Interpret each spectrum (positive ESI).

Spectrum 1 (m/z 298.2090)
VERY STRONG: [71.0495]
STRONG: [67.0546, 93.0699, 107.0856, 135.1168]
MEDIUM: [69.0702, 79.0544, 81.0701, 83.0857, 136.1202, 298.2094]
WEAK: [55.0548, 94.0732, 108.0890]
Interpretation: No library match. Formula: undetermined. Low-mass fragments fit 93.0699 C7H9+, 83.0857 C6H11+, 81.0701 C6H9+, 79.0544 C6H7+, 71.0495 C4H7O+, 69.0702 C5H9+, 67.0546 C5H7+, 55.0548 C4H7+. It comes off at 7.3 min.

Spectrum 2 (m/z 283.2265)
VERY STRONG: [283.2267 [precursor]]
STRONG: [55.0548 [C4H7+], 69.0702 [C5H9+], 83.0857 [C6H11+], 95.0855 [C7H11+ loss of C10H20O3], 109.1013 [C8H13+ loss of C9H18O3], 121.1010 [C9H13+ loss of C8H18O3]]
MEDIUM: [57.0340 [C3H5O+], 67.0546 [C5H7+], 81.0701 [C6H9+], 93.0700 [C7H9+ loss of C10H22O3], 97.1012 [C7H13+ loss of C10H18O3], 107.0857 [C8H11+ loss of C9H20O3], 135.1168 [C10H15+ loss of C7H16O3]]
Interpretation: Ion C17H31O3+, likely [M+H-H2O]+ of C17H32O4; structure open. Confidence 0.81. It comes off at 7.2 min.

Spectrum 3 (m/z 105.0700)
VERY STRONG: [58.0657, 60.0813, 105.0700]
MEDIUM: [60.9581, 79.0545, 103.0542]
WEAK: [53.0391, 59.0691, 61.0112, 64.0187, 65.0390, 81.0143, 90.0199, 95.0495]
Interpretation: Tentative composition C8H9+. It comes off at 7.1 min.

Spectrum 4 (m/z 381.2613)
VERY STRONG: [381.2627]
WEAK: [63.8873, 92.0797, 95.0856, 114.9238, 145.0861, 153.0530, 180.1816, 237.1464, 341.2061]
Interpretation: Tentative composition C20H38NaO5+. It comes off at 7.1 min.

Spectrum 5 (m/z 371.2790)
VERY STRONG: [331.1883]
STRONG: [95.0855 [C7H11+], 279.2322 [C18H31O2+ loss of C3H8O3]]
MEDIUM: [67.0546 [C5H7+], 71.0859 [C5H11+], 81.0703 [C6H9+], 99.0802 [C6H11O+], 109.1016 [C8H13+], 123.1173 [C9H15+], 129.0549 [C6H9O3+], 147.1170 [C11H15+], 283.2630 [C18H35O2+ loss of C3H4O3], 353.2706]
WEAK: [83.0859 [C6H11+]]
Interpretation: Composition C21H39O5+; not identified further. Confidence 1.00. It comes off at 7.1 min.

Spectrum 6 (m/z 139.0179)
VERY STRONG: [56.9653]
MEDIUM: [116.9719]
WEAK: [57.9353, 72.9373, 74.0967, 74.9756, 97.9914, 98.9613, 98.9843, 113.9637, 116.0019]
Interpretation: Reads as inorganic or metal-containing ion. Confidence 0.80. It comes off at 7.2 min.

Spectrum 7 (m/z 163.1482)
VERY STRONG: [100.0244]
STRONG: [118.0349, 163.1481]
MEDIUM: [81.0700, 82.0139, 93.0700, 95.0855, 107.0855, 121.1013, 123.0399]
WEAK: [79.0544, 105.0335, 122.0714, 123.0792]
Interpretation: Composition C12H19+; not identified further. A better scan would help confirm this. It comes off at 7.2 min.

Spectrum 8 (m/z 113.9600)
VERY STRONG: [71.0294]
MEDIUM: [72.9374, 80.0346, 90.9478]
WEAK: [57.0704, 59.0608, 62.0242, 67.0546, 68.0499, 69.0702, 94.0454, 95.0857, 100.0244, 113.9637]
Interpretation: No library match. Formula: undetermined. It comes off at 7.1 min.

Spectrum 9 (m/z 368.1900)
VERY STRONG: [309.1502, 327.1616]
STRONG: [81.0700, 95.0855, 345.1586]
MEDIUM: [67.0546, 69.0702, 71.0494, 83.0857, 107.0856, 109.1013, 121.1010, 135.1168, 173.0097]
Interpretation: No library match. Formula: undetermined. Low-mass fragments fit 135.1168 C10H15+, 121.1010 C9H13+, 109.1013 C8H13+, 107.0856 C8H11+, 95.0855 C7H11+, 83.0857 C6H11+, 81.0700 C6H9+, 71.0494 C4H7O+, 69.0702 C5H9+, 67.0546 C5H7+. It comes off at 7.2 min.

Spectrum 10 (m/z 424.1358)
VERY STRONG: [160.0428 [C6H10NO2S+]]
STRONG: [186.0585 [C8H12NO2S+]]
MEDIUM: [205.0978 [C11H13N2O2+]]
WEAK: [114.0373, 115.9643, 121.0286, 158.0636, 174.0575, 175.0874, 220.0459, 275.0856, 287.0870, 351.1627, 424.1376 [precursor]]
Interpretation: Ion C19H26N3O4S2+, likely [M+H]+ of C19H25N3O4S2; structure open. Confidence 0.82. It comes off at 7.2 min.

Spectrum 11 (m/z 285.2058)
VERY STRONG: [57.0704 [C4H9+], 71.0495 [C4H7O+], 71.0859 [C5H11+]]
STRONG: [81.0700 [C6H9+], 141.1274 [C9H17O+ loss of C7H12O3], 285.2061 [precursor]]
MEDIUM: [57.0341 [C3H5O+], 67.0546 [C5H7+], 76.0396, 85.0649 [C5H9O+], 95.0856 [C7H11+ loss of C9H18O4], 123.1169 [C9H15+ loss of C7H14O4]]
WEAK: [70.0655, 85.1011 [C6H13+]]
Interpretation: Tentative composition C16H29O4+. It comes off at 7.3 min.

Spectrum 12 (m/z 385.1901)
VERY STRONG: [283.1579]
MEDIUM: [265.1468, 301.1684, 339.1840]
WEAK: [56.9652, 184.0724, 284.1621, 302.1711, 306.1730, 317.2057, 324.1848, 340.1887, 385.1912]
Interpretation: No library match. Formula candidates: C17H29N4O4S+, score 0.29. Losses from the precursor: CH2O2 to 339.1840. It comes off at 7.2 min.

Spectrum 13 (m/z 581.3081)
VERY STRONG: [155.0105 [C3H8O5P+]]
STRONG: [339.2892 [C21H39O3+]]
MEDIUM: [81.0701 [C6H9+], 83.0858 [C6H11+], 95.0855 [C7H11+], 98.9842 [H4O4P+], 121.1014 [C9H13+], 135.1169 [C10H15+], 265.2528 [C18H33O+], 327.1837, 328.1877 [C17H28O6+•]]
WEAK: [69.0702 [C5H9+], 97.1012 [C7H13+], 340.2935]
Interpretation: A weak lead: LPI 18:1, C27H51O12P, [M+H-H2O]+. Confidence 0.54. It comes off at 7.3 min.

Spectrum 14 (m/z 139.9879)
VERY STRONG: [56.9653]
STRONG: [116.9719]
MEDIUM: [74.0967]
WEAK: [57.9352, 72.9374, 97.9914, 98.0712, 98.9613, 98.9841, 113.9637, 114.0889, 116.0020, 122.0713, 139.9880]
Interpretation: Reads as inorganic or metal-containing ion. Confidence 0.80. It comes off at 7.2 min.

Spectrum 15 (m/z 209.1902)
VERY STRONG: [84.9598, 117.9596]
STRONG: [69.0703 [C5H9+ loss of C9H16O], 81.0701 [C6H9+ loss of C8H16O], 95.0856 [C7H11+ loss of C7H14O], 121.1013 [C9H13+ loss of C5H12O], 135.1168 [C10H15+ loss of C4H10O], 191.1795 [C14H23+ loss of H2O], 209.1901 [precursor]]
MEDIUM: [83.0857 [C6H11+ loss of C8H14O], 107.0856 [C8H11+ loss of C6H14O], 109.1013 [C8H13+ loss of C6H12O], 135.9703, 143.9969]
Interpretation: Composition C14H25O+; not identified further. Confidence 1.00. It comes off at 7.1 min.

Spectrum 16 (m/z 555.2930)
VERY STRONG: [155.0105 [C3H8O5P+]]
STRONG: [313.2734 [C19H37O3+]]
MEDIUM: [57.0704 [C4H9+], 71.0859 [C5H11+], 95.0856 [C7H11+], 98.9842 [H4O4P+]]
WEAK: [69.0704 [C5H9+], 81.0701 [C6H9+], 83.0857 [C6H11+], 85.1013 [C6H13+], 109.0287 [C6H5O2+], 109.1011 [C8H13+], 239.2363 [C16H31O+], 314.2757]
Interpretation: Likely the lipid LPI 16:0 (C25H49O12P, [M+H-H2O]+). Confidence 0.83. It comes off at 7.1 min.

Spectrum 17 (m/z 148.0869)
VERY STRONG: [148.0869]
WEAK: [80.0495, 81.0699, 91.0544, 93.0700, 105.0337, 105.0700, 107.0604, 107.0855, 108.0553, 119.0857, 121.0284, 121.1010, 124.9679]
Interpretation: Composition C8H10N3+; not identified further. It comes off at 7.2 min.

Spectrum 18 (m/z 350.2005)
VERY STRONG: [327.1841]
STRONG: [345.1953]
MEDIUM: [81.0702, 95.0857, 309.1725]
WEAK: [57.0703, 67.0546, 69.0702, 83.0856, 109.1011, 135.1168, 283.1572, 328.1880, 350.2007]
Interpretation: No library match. Formula: undetermined. Low-mass fragments fit 135.1168 C10H15+, 109.1011 C8H13+, 95.0857 C7H11+, 83.0856 C6H11+, 81.0702 C6H9+, 69.0702 C5H9+, 67.0546 C5H7+. It comes off at 7.3 min.

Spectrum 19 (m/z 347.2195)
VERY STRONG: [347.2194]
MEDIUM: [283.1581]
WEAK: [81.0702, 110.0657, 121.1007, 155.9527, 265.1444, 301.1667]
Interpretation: Tentative composition C19H32NaO4+. Another ion of the same compound would help confirm this. It comes off at 7.2 min.

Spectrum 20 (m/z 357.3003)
VERY STRONG: [69.0703 [C5H9+], 83.0857 [C6H11+], 95.0856 [C7H11+], 97.1012 [C7H13+], 121.1013 [C9H13+], 265.2522 [C18H33O+ loss of C3H8O3], 339.2894 [C21H39O3+ loss of H2O]]
STRONG: [57.0340 [C3H5O+], 57.0704 [C4H9+], 71.0858 [C5H11+], 81.0700 [C6H9+], 109.1013 [C8H13+], 135.1168 [C10H15+], 357.3003 [precursor]]
Interpretation: A weak lead: MG 18:1, C21H40O4, [M+H]+. Confidence 0.52. It comes off at 7.2 min.

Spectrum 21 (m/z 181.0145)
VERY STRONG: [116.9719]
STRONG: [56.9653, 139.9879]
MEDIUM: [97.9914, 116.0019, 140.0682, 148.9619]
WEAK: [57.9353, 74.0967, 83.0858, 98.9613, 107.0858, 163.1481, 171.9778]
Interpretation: Reads as inorganic or metal-containing ion. Confidence 0.80. It comes off at 7.2 min.

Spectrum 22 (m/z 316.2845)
VERY STRONG: [106.0863 [C4H12NO2+]]
STRONG: [88.0758 [C4H10NO+]]
MEDIUM: [255.2323 [C16H31O2+ loss of C2H7NO], 316.2846 [precursor]]
WEAK: [67.0549, 70.0654 [C4H8N+], 81.0700, 98.8918, 107.0893, 153.0074, 277.1717, 298.2712]
Interpretation: [M+H]+ of C18H37NO3; probably N,N-bis(2-hydroxyethyl)tetradecanamide, CCCCCCCCCCCCCC(=O)N(CCO)CCO or a near isomer. Confidence 0.73. It comes off at 7.2 min.
Structure candidates for C18H37NO3 [M+H]+, most likely first: N,N-bis(2-hydroxyethyl)tetradecanamide, CCCCCCCCCCCCCC(=O)N(CCO)CCO: 0.73 | none of these: 0.27

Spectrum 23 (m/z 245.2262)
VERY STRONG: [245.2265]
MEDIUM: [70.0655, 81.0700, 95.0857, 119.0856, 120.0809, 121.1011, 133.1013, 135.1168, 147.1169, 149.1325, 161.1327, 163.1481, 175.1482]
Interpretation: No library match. Formula: undetermined. Low-mass fragments fit 163.1481 C12H19+, 161.1327 C12H17+, 149.1325 C11H17+, 147.1169 C11H15+, 135.1168 C10H15+, 133.1013 C10H13+, 121.1011 C9H13+, 119.0856 C9H11+, 95.0857 C7H11+, 81.0700 C6H9+. It comes off at 7.3 min.

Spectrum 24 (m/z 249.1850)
VERY STRONG: [163.0278, 249.1850 [precursor]]
STRONG: [193.1225 [C12H17O2+ loss of C4H8]]
MEDIUM: [57.0704 [C4H9+ loss of C12H16O2], 67.0545 [C5H7+ loss of C11H18O2], 81.0701 [C6H9+ loss of C10H16O2], 95.0856 [C7H11+ loss of C9H14O2], 97.0651 [C6H9O+ loss of C10H16O], 109.1015 [C8H13+ loss of C8H12O2], 121.1012 [C9H13+ loss of C7H12O2], 145.0174, 181.0383, 186.0440, 227.0959]
Interpretation: Tentative composition C16H25O2+. Possibly formed in the source. Confidence 0.70. It comes off at 7.3 min.

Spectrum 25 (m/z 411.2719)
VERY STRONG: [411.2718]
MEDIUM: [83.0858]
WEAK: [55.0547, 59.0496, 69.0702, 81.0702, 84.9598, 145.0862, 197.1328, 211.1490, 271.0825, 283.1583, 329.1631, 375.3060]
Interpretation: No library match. Formula: undetermined. Low-mass fragments fit 145.0862 C7H13O3+, 83.0858 C6H11+, 81.0702 C6H9+, 69.0702 C5H9+, 59.0496 C3H7O+, 55.0547 C4H7+. It comes off at 7.2 min.

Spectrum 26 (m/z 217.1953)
VERY STRONG: [217.1952 [precursor]]
STRONG: [133.1012 [C10H13+ loss of C6H12], 173.1011]
MEDIUM: [81.0700 [C6H9+ loss of C10H16], 95.0855 [C7H11+ loss of C9H14], 119.0856 [C9H11+ loss of C7H14], 121.1012 [C9H13+ loss of C7H12], 135.1168 [C10H15+ loss of C6H10], 147.1169 [C11H15+ loss of C5H10], 153.9368, 161.1326 [C12H17+ loss of C4H8], 164.0958, 175.1481 [C13H19+ loss of C3H6], 182.1062]
Interpretation: Composition C16H25+; not identified further. A better scan would help confirm this. Confidence 0.98. It comes off at 7.2 min.

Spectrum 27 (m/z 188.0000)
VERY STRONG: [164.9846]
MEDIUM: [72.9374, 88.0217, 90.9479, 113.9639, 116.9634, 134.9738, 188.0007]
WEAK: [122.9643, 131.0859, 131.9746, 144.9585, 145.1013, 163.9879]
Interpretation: Reads as inorganic or metal-containing ion. Confidence 0.80. It comes off at 7.1 min.

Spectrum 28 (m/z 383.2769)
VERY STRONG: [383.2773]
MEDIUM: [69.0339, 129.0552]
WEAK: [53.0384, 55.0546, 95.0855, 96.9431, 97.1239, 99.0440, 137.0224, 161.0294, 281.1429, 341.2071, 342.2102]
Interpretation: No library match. Formula: undetermined. Low-mass fragments fit 129.0552 C6H9O3+, 99.0440 C5H7O2+, 95.0855 C7H11+, 69.0339 C4H5O+, 55.0546 C4H7+, 53.0384 C4H5+. It comes off at 7.1 min.

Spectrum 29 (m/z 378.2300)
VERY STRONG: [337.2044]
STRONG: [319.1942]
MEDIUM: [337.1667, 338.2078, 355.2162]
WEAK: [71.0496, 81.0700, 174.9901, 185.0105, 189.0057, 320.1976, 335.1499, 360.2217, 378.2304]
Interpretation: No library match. Formula candidates: C21H33ClN3O+, score 0.16; C18H36NO5S+, score 0.10. It comes off at 7.3 min.

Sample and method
Source given for the study: food fermentation metagenome
Instrument: Q Exactive
Preparation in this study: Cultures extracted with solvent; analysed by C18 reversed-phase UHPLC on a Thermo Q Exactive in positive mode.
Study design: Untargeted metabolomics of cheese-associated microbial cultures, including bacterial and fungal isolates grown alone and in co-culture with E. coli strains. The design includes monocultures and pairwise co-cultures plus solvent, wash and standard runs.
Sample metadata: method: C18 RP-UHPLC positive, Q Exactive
Project: cheese cultures - Jan 2018
Keywords: cheese, bacteria, fungi, untargeted
MassIVE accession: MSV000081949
